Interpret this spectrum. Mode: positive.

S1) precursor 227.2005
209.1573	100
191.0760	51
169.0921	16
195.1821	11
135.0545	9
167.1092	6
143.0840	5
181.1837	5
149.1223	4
Tentative composition C14H27O2+. This ion alone may not settle the call. Some main peaks are unassigned, so the spectrum may be mixed. Retention time: 16.5 min.

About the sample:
Species: Homo sapiens
Instrument: LTQ Orbitrap Velos
Time: 0 hours
Material: Calu-3 2B4 cells
Treatment: MERS-CoV delta16 mutant infection
Method: lipidomics, positive mode
Title: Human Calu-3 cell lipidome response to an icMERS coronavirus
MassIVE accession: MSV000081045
